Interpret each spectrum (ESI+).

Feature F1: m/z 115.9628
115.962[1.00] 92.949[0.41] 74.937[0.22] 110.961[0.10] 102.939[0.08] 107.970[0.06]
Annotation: Likely inorganic or metal-containing ion. (p = 0.80). It comes off at 434 s.

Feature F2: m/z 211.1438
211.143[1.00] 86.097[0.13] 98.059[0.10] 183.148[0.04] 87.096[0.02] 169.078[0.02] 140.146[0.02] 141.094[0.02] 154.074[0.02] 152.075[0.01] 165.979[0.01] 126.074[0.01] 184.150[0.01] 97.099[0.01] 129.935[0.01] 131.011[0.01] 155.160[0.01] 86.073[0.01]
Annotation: Ion C11H19N2O2+, likely [M+H]+ of C11H18N2O2; structure open. (p = 0.81). It comes off at 383 s.
Peaks:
m/z 211.143 C11H19N2O2+ precursor
m/z 183.148 C10H19N2O+
m/z 98.059 C5H8NO+
m/z 97.099 C7H13+
m/z 86.097 C5H12N+
Possible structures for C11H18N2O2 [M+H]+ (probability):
Cyclo(proline-leucine), CC(C)CC1NC(=O)C2CCCN2C1=O, p=22%
CCCCC1NC(=O)C2CCCN2C1=O, p=8%
something else, p=70%

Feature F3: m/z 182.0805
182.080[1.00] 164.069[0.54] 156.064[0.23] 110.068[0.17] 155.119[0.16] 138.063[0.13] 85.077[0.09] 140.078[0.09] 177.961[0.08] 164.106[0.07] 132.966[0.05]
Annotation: The ion is C9H12NO3+. This scan alone may not settle the call. It comes off at 425 s.

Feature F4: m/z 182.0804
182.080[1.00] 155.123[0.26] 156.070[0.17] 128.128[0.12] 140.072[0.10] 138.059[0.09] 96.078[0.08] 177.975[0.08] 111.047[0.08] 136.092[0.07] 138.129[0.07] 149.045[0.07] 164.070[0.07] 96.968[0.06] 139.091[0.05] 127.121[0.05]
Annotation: The ion is C9H12NO3+. This scan alone may not settle the call. It comes off at 394 s.

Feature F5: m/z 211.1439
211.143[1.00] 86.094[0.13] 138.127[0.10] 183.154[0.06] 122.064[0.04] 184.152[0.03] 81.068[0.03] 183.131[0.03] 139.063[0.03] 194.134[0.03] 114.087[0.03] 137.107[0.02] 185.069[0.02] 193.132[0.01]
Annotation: Ion formula probably C11H19N2O2+. It comes off at 417 s.

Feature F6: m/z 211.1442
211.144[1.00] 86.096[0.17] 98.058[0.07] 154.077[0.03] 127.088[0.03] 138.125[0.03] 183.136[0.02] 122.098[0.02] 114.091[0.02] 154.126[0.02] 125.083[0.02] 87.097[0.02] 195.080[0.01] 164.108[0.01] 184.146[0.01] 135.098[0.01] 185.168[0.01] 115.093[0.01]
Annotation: Ion C11H19N2O2+, likely [M+H]+ of C11H18N2O2; structure open. Class: Carboxylic acids and derivatives. (p = 0.86). It comes off at 381 s.
Peaks:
m/z 211.144 C11H19N2O2+ precursor
m/z 138.125 C9H16N+
m/z 114.091 C6H12NO+
m/z 98.058 C5H8NO+
m/z 86.096 C5H12N+
Possible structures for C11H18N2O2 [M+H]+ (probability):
Cyclo(proline-leucine), CC(C)CC1NC(=O)C2CCCN2C1=O, p=25%
CCCCC1NC(=O)C2CCCN2C1=O, p=9%
something else, p=66%

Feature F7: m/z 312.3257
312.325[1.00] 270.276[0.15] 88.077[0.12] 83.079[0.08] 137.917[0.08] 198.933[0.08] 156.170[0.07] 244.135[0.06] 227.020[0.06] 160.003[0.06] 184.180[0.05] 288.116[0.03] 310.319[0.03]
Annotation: Ion formula probably C20H42NO+. This scan alone may not settle the call. It comes off at 440 s.

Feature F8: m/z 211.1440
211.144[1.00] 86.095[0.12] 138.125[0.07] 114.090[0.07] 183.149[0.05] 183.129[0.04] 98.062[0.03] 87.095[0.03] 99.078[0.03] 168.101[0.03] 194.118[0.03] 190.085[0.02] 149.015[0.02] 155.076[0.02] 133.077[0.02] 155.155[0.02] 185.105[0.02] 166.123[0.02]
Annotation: Tentatively Cyclo(proline-leucine), CC(C)CC1NC(=O)C2CCCN2C1=O or a related isomer (C11H18N2O2, [M+H]+). Class: Carboxylic acids and derivatives. (p = 0.57). It comes off at 382 s.
Peaks:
m/z 211.144 C11H19N2O2+ precursor
m/z 194.118 C11H16NO2+
m/z 183.149 C10H19N2O+
m/z 168.101 C9H14NO2+
m/z 166.123 C10H16NO+
m/z 155.155 C9H19N2+
m/z 133.077 C8H9N2+
m/z 114.090 C6H12NO+
m/z 86.095 C5H12N+
Possible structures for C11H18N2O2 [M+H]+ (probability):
Cyclo(proline-leucine), CC(C)CC1NC(=O)C2CCCN2C1=O, p=57%
CCCCC1NC(=O)C2CCCN2C1=O, p=10%
something else, p=33%

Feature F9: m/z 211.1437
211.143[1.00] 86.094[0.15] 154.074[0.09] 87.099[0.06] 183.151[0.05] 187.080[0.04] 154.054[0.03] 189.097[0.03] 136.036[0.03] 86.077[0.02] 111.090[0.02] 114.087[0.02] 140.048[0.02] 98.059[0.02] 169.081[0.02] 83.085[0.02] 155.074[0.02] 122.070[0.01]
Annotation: Ion formula probably C11H19N2O2+. It comes off at 422 s.

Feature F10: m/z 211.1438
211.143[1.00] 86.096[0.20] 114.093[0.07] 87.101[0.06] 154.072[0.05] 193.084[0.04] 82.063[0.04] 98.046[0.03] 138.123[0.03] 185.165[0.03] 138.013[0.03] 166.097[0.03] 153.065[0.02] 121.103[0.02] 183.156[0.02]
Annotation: Tentatively Cyclo(proline-leucine), CC(C)CC1NC(=O)C2CCCN2C1=O or a related isomer (C11H18N2O2, [M+H]+). (p = 0.65). It comes off at 409 s.
Peaks:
m/z 211.143 C11H19N2O2+ precursor
m/z 153.065 C7H9N2O2+
m/z 86.096 C5H12N+
m/z 82.063 C5H8N+
Possible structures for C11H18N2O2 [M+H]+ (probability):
Cyclo(proline-leucine), CC(C)CC1NC(=O)C2CCCN2C1=O, p=43%
CCCCC1NC(=O)C2CCCN2C1=O, p=7%
something else, p=50%

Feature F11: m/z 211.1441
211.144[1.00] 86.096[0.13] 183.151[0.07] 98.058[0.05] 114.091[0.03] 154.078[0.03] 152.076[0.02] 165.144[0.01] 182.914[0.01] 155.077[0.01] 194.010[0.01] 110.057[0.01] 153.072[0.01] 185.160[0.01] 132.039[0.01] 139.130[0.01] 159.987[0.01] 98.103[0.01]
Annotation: Tentatively Cyclo(proline-leucine), CC(C)CC1NC(=O)C2CCCN2C1=O or a related isomer (C11H18N2O2, [M+H]+). Class: Carboxylic acids and derivatives. (p = 0.63). It comes off at 387 s.
Peaks:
m/z 211.144 C11H19N2O2+ precursor
m/z 114.091 C6H12NO+
m/z 98.058 C5H8NO+
m/z 86.096 C5H12N+
Possible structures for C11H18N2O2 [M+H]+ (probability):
Cyclo(proline-leucine), CC(C)CC1NC(=O)C2CCCN2C1=O, p=34%
CCCCC1NC(=O)C2CCCN2C1=O, p=9%
something else, p=57%

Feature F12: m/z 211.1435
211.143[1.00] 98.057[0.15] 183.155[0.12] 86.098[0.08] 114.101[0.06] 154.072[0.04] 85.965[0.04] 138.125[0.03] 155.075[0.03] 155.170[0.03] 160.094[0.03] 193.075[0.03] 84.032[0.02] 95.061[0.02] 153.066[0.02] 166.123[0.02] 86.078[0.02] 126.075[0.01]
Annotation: Ion C11H19N2O2+, likely [M+H]+ of C11H18N2O2; structure open. It comes off at 391 s.

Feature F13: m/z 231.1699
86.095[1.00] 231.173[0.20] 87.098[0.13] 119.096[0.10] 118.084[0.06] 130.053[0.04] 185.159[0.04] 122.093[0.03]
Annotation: Ion C11H23N2O3+, likely [M+H]+ of C11H22N2O3; structure open. Class: Carboxylic acids and derivatives. This scan alone may not settle the call. (p = 0.93). It comes off at 410 s.
Peaks:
m/z 118.084 C5H12NO2+
m/z 86.095 C5H12N+
Possible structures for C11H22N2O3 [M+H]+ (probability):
CCCCNCC(=O)NC(C(=O)O)C(C)C, p=30%
Leucylvaline, CC(C)CC(N)C(=O)NC(C(=O)O)C(C)C, p=11%
H-Ile-Val-OH, CCC(C)C(N)C(=O)NC(C(=O)O)C(C)C, p=6%
Valylleucine, CC(C)CC(NC(=O)C(N)C(C)C)C(=O)O, p=4%
something else, p=49%

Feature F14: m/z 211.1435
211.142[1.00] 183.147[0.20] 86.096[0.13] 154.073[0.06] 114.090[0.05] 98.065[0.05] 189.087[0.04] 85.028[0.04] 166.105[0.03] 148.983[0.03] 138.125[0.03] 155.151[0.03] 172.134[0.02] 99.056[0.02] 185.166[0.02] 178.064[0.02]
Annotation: Ion C11H19N2O2+, likely [M+H]+ of C11H18N2O2; structure open. (p = 0.83). It comes off at 399 s.
Peaks:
m/z 211.142 C11H19N2O2+ precursor
m/z 183.147 C10H19N2O+
m/z 114.090 C6H12NO+
m/z 99.056 C4H7N2O+
m/z 86.096 C5H12N+
m/z 85.028 C4H5O2+
Possible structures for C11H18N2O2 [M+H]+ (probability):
Cyclo(proline-leucine), CC(C)CC1NC(=O)C2CCCN2C1=O, p=43%
CCCCC1NC(=O)C2CCCN2C1=O, p=6%
something else, p=51%

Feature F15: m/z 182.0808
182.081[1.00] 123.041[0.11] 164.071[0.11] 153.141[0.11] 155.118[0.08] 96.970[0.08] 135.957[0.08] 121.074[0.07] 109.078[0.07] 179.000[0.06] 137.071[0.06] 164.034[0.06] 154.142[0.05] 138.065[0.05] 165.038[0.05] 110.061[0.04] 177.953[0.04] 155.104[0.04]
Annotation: Ion C9H12NO3+, likely [M+H]+ of C9H11NO3; structure open. It comes off at 393 s.

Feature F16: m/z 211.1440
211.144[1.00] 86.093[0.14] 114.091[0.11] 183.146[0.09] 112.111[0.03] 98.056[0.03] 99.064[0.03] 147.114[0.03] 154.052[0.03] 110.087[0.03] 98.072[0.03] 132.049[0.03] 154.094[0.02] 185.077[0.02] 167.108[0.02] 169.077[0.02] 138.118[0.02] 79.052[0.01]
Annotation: The ion is C11H19N2O2+. It comes off at 439 s.

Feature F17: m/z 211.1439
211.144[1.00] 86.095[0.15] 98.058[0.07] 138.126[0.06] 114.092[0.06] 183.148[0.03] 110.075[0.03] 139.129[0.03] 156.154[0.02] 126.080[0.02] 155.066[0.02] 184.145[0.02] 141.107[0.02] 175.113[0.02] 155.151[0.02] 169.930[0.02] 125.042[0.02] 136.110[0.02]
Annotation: Tentatively Cyclo(proline-leucine), CC(C)CC1NC(=O)C2CCCN2C1=O or a related isomer (C11H18N2O2, [M+H]+). (p = 0.63). It comes off at 405 s.
Peaks:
m/z 211.144 C11H19N2O2+ precursor
m/z 183.148 C10H19N2O+
m/z 138.126 C9H16N+
m/z 136.110 C9H14N+
m/z 114.092 C6H12NO+
m/z 86.095 C5H12N+
Possible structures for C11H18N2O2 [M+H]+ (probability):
Cyclo(proline-leucine), CC(C)CC1NC(=O)C2CCCN2C1=O, p=43%
CCCCC1NC(=O)C2CCCN2C1=O, p=6%
something else, p=51%

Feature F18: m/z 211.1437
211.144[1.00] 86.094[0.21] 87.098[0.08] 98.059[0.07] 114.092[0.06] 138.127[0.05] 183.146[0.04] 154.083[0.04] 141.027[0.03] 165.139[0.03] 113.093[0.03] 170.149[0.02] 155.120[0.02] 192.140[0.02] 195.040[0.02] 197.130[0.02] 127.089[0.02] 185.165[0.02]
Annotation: Ion C11H19N2O2+, likely [M+H]+ of C11H18N2O2; structure open. It comes off at 438 s.

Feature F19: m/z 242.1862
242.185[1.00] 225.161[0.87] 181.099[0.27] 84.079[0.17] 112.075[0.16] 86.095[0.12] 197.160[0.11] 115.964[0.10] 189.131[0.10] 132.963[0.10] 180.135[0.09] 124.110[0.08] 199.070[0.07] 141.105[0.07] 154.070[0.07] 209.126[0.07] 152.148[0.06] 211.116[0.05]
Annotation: Ion formula probably C12H24N3O2+. This scan alone may not settle the call. It comes off at 411 s.

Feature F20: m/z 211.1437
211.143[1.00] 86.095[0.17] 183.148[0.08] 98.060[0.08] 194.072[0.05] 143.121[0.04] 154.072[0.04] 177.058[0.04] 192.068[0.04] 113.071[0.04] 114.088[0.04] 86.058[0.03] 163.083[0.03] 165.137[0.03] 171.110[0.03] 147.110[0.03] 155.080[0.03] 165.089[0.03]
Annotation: Ion C11H19N2O2+, likely [M+H]+ of C11H18N2O2; structure open. (p = 0.78). It comes off at 421 s.
Peaks:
m/z 211.143 C11H19N2O2+ precursor
m/z 183.148 C10H19N2O+
m/z 165.137 C10H17N2+
m/z 165.089 C10H13O2+
m/z 155.080 C7H11N2O2+
m/z 113.071 C5H9N2O+
m/z 98.060 C5H8NO+
m/z 86.095 C5H12N+
m/z 86.058 C4H8NO+
Possible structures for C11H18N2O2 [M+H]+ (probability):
Cyclo(proline-leucine), CC(C)CC1NC(=O)C2CCCN2C1=O, p=43%
CCCCC1NC(=O)C2CCCN2C1=O, p=7%
something else, p=50%

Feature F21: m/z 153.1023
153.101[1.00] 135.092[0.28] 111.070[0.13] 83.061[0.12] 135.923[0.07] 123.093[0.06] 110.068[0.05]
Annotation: Ion formula probably C8H13N2O+. (p = 0.52). It comes off at 384 s.
Peaks:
m/z 153.101 C8H13N2O+ precursor
m/z 135.092 C8H11N2+
m/z 83.061 C4H7N2+
Possible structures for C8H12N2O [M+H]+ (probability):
CCc1ncc(CO)nc1C (in silico), p=7%
1-(1,2-dihydropyridazin-4-yl)-2-methylpropan-1-one, CC(C)C(=O)C1=CNNC=C1, p=4%
something else, p=89%

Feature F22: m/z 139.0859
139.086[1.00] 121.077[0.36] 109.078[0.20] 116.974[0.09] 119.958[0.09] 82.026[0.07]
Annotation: Ion formula probably C7H11N2O+. It comes off at 397 s.

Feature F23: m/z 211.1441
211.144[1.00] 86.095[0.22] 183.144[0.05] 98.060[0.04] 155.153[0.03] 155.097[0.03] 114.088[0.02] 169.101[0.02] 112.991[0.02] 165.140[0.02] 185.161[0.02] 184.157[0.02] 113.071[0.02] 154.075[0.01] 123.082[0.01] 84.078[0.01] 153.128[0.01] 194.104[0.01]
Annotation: Ion C11H19N2O2+, likely [M+H]+ of C11H18N2O2; structure open. Class: Carboxylic acids and derivatives. (p = 0.89). It comes off at 392 s.
Peaks:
m/z 211.144 C11H19N2O2+ precursor
m/z 155.153 C9H19N2+
m/z 113.071 C5H9N2O+
m/z 98.060 C5H8NO+
m/z 86.095 C5H12N+
Possible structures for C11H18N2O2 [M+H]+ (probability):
Cyclo(proline-leucine), CC(C)CC1NC(=O)C2CCCN2C1=O, p=10%
CCCCC1NC(=O)C2CCCN2C1=O, p=6%
something else, p=84%

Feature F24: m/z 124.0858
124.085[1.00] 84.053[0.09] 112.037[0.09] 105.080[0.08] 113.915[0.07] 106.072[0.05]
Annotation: The ion is C6H10N3+. This scan alone may not settle the call. It comes off at 447 s.

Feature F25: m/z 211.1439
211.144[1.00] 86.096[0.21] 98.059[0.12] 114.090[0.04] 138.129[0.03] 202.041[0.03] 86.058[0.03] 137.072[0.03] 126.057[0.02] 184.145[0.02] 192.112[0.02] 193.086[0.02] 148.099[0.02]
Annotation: Ion C11H19N2O2+, likely [M+H]+ of C11H18N2O2; structure open. (p = 0.87). It comes off at 434 s.
Peaks:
m/z 211.144 C11H19N2O2+ precursor
m/z 114.090 C6H12NO+
m/z 98.059 C5H8NO+
m/z 86.096 C5H12N+
Possible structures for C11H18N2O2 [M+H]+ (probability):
Cyclo(proline-leucine), CC(C)CC1NC(=O)C2CCCN2C1=O, p=22%
CCCCC1NC(=O)C2CCCN2C1=O, p=6%
something else, p=72%

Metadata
Organism: Escherichia coli
Acquired on: maXis 4G
Medium: tryptic soy broth
Material: culture supernatant
Extract: solid-phase extraction, methanol eluate
Data set: AMG Bloom Attack
Tags: bacteria, cultures, bloom
MassIVE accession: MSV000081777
